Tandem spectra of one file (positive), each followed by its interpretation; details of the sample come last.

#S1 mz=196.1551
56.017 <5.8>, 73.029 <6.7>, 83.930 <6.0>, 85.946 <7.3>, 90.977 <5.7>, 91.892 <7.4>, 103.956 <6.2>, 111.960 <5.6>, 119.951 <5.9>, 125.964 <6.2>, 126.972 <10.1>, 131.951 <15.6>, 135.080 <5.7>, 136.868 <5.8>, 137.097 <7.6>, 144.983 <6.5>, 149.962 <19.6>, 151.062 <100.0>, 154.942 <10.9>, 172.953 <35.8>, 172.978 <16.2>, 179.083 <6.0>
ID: Unassigned. Retention time: 1.1 min.

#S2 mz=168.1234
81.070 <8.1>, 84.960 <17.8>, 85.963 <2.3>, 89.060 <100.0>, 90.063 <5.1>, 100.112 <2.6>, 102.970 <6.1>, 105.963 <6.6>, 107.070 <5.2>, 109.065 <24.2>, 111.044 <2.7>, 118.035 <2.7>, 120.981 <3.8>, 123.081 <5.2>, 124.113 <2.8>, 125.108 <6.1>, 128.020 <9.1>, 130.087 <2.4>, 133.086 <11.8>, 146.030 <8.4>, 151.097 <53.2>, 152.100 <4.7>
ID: Likely Triethylene glycol, OCCOCCOCCO (C6H14O4, [M+NH4]+). Class: Organooxygen compounds. Retention time: 1.1 min.
Chance of each structure for C6H14O4 [M+NH4]+: Triethylene glycol, OCCOCCOCCO 80% | something else 20%
Annotated peaks: 151.097 C6H15O4+ loss of NH3 | 133.086 C6H13O3+ loss of H2O + NH3 | 107.070 C4H11O3+ loss of C2H7NO | 89.060 C4H9O2+ loss of C2H9NO2

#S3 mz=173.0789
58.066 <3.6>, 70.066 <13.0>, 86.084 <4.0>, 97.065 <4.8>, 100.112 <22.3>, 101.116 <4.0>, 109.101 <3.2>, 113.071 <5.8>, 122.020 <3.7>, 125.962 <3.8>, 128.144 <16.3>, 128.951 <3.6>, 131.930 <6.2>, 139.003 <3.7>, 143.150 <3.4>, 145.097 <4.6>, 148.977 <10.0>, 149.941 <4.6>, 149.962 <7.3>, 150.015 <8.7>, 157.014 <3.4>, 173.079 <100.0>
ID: Small ions: 113.071 C5H9N2O+, 70.066 C4H8N+. Retention time: 1.1 min.

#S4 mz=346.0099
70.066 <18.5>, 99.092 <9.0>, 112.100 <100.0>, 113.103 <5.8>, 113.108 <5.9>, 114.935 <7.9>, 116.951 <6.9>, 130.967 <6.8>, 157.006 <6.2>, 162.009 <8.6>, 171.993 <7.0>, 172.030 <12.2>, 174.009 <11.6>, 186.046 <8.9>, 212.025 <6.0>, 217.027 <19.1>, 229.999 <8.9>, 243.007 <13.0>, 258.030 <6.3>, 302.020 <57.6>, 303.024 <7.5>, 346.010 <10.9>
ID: Precursor loses CO2 to 302.020. Small ions: 113.108 C6H13N2+, 99.092 C5H11N2+, 70.066 C4H8N+. Retention time: 1.1 min.

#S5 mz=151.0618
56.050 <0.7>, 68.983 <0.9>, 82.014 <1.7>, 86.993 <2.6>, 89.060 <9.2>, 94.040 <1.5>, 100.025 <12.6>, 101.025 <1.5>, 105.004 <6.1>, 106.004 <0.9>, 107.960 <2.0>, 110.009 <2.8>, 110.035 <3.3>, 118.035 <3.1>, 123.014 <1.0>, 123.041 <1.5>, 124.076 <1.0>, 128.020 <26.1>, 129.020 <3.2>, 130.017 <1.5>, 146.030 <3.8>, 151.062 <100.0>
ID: Ion formula probably C5H12NO2S+. What was isolated is the M+1 isotope of that ion. Retention time: 1.1 min.

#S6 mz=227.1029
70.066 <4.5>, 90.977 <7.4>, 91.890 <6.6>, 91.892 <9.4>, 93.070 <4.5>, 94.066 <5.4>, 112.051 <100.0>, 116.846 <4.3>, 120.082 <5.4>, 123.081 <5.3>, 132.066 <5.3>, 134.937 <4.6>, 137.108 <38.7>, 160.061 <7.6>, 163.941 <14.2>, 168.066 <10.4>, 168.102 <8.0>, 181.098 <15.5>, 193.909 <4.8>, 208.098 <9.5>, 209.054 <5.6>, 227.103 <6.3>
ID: Ion formula probably C10H15N2O4+. Another ion of the same compound would help confirm this. Retention time: 1.1 min.

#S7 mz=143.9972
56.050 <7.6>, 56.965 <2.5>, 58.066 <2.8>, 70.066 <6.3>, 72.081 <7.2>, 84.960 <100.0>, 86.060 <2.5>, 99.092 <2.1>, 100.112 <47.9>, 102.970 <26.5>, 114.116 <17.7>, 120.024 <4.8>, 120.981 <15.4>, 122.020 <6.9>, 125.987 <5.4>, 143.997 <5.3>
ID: No confident match or formula. Retention time: 1.1 min.

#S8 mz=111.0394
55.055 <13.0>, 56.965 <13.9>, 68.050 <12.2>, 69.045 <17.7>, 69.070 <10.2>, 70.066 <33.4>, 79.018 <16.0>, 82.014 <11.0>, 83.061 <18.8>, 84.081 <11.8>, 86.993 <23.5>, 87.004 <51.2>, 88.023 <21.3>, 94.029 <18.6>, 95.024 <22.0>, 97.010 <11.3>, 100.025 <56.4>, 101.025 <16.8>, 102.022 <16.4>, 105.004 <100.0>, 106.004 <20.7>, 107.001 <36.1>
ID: Unknown. Retention time: 1.1 min.

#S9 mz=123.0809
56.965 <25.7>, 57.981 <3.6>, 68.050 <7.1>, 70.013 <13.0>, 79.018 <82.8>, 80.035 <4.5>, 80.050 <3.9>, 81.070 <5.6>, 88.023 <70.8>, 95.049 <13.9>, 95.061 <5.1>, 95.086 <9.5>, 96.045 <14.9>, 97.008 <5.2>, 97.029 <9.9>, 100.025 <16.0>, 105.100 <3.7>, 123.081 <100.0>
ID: C8H11O+; most likely C8H10O as [M+H]+. No structure assigned. Retention time: 1.1 min.

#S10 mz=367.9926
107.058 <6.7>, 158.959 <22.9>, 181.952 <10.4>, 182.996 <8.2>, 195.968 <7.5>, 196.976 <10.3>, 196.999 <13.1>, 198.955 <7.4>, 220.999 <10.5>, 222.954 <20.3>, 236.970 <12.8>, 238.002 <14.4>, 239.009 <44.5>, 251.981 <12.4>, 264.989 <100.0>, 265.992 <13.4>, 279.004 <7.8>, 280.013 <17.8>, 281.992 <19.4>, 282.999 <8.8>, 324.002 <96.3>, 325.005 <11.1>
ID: Likely metal adduct ion. Retention time: 1.1 min.

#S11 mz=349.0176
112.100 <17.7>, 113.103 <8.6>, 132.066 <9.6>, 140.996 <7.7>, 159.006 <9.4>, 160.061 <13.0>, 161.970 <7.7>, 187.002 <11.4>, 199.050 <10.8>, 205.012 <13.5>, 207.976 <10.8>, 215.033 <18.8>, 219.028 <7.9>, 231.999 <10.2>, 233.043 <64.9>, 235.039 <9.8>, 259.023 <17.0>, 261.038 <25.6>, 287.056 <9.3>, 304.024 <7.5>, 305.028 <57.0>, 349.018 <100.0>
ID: Precursor loses CO2 to 305.028. Small ions: 132.066 C5H10NO3+. Retention time: 1.1 min.

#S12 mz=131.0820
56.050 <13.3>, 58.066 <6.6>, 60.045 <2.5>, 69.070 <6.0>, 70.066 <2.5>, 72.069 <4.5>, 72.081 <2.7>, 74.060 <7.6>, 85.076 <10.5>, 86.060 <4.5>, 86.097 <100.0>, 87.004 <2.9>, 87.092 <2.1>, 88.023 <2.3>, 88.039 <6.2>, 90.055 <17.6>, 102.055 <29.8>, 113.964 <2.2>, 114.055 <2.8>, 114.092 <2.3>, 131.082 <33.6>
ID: C5H11N2O2+; most likely C5H10N2O2 as [M+H]+. No structure assigned. Retention time: 1.2 min.

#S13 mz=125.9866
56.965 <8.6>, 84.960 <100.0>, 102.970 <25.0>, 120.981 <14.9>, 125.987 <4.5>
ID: Likely calcium adduct ion: CaC3H4NO2+. Retention time: 1.2 min.

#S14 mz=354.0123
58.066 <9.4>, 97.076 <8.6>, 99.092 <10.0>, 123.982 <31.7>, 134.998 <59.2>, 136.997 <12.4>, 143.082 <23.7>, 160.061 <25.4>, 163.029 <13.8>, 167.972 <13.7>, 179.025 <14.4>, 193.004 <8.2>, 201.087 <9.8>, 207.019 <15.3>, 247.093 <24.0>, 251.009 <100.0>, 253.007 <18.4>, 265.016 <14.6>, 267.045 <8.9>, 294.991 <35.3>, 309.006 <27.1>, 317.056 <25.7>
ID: Likely iron adduct ion: FeC10H15N2O7Na+. Retention time: 1.2 min.

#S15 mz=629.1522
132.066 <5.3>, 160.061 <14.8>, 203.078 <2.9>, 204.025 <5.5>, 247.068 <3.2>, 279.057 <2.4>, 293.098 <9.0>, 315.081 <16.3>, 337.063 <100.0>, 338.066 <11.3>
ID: Small ions: 160.061 C6H10NO4+, 132.066 C5H10NO3+. Retention time: 1.2 min.

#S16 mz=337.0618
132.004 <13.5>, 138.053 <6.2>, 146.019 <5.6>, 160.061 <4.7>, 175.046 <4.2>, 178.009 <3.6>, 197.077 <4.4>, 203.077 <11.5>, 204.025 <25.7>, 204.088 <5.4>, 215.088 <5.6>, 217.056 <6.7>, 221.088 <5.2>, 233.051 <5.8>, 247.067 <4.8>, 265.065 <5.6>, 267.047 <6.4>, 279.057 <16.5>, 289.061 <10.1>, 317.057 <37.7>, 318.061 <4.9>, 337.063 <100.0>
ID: Precursor loses HF to 317.057. Retention time: 1.2 min.

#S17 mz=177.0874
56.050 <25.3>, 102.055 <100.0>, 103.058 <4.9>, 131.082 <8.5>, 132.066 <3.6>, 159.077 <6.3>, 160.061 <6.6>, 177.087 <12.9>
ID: Likely Ethylenediaminediacetic acid, O=C(O)CNCCNCC(=O)O (C6H12N2O4, [M+H]+). Class: Carboxylic acids and derivatives. Retention time: 1.2 min.
Chance of each structure for C6H12N2O4 [M+H]+: Ethylenediaminediacetic acid, O=C(O)CNCCNCC(=O)O 72% | 2-[2-aminoethyl(carboxymethyl)amino]acetic acid, NCCN(CC(=O)O)CC(=O)O 11% | something else 17%
Annotated peaks: 177.087 C6H13N2O4+ precursor | 160.061 C6H10NO4+ loss of NH3 | 159.077 C6H11N2O3+ loss of H2O | 131.082 C5H11N2O2+ loss of CH2O2 | 102.055 C4H8NO2+ loss of C2H5NO2 | 56.050 C3H6N+ loss of C3H7NO4

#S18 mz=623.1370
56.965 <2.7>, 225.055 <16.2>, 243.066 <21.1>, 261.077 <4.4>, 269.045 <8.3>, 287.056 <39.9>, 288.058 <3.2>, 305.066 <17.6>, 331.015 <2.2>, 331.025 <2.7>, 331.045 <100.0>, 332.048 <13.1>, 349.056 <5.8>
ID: Candidate ion formulas, none certain: C26H27N2O16+, score 0.21. Retention time: 1.2 min.

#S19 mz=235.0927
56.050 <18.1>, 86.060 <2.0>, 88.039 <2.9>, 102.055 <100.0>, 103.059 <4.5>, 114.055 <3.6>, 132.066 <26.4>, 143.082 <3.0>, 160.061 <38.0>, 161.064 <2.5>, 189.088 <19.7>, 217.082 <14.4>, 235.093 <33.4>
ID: Likely Ethylenediaminetriacetic acid, O=C(O)CNCCN(CC(=O)O)CC(=O)O (C8H14N2O6, [M+H]+). Class: Carboxylic acids and derivatives. Retention time: 1.2 min.
Chance of each structure for C8H14N2O6 [M+H]+: Ethylenediaminetriacetic acid, O=C(O)CNCCN(CC(=O)O)CC(=O)O 71% | something else 29%
Annotated peaks: 235.093 C8H15N2O6+ precursor | 217.082 C8H13N2O5+ loss of H2O | 189.088 C7H13N2O4+ loss of CH2O2 | 160.061 C6H10NO4+ loss of C2H5NO2 | 132.066 C5H10NO3+ loss of C3H5NO3 | 102.055 C4H8NO2+ loss of C4H7NO4 | 56.050 C3H6N+ loss of C5H9NO6

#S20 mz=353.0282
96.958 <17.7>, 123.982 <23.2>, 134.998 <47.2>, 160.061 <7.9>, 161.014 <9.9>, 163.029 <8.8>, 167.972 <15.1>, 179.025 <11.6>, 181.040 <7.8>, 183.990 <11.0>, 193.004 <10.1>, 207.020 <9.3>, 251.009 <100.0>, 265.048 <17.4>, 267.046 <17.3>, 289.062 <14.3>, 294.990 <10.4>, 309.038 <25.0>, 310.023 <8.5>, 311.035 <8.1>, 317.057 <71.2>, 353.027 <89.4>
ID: Precursor loses CO2 to 309.038. Small ions: 160.061 C6H10NO4+. Retention time: 1.3 min.

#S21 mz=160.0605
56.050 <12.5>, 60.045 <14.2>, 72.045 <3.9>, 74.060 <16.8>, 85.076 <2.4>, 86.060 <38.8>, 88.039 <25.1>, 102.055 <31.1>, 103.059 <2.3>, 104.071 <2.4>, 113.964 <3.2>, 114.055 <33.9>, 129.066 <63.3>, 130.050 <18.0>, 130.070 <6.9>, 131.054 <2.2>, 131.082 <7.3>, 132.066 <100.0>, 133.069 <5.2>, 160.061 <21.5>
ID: Ion formula C6H10NO4+; adduct and structure open. Retention time: 1.3 min.
Chance of each structure: N-(2-hydroxyethyl)iminodiacetic acid, O=C(O)CN(CCO)CC(=O)O as [M+H-H2O]+ 26% | 2-(2-oxomorpholin-4-yl)acetic acid, O=C(O)CN1CCOC(=O)C1 as [M+H]+ 5% | something else 69%
Annotated peaks: 160.061 C6H10NO4+ precursor | 132.066 C5H10NO3+ loss of CO | 130.050 C5H8NO3+ loss of CH2O | 114.055 C5H8NO2+ loss of CH2O2 | 102.055 C4H8NO2+ loss of C2H2O2 | 88.039 C3H6NO2+ loss of C3H4O2 | 86.060 C4H8NO+ loss of C2H2O3 | 74.060 C3H8NO+ loss of C3H2O3 | 60.045 C2H6NO+ loss of C4H4O3 | 56.050 C3H6N+ loss of C3H4O4

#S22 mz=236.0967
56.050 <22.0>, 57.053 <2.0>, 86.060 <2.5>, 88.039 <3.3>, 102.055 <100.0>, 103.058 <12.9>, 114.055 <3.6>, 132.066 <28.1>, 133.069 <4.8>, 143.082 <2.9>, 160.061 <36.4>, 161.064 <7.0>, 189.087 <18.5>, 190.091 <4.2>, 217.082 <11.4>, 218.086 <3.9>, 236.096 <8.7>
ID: [M+H]+ of C8H14N2O6; best candidate, uncertain: Ethylenediaminetriacetic acid, O=C(O)CNCCN(CC(=O)O)CC(=O)O. Class: Carboxylic acids and derivatives. What was isolated is the M+1 isotope of that ion. Retention time: 1.4 min.

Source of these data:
Sample origin: Rattus norvegicus
Instrument: Q Exactive
Time: baseline
Sex: female
Dataset: Nicotine Feeding Response Metabolomics
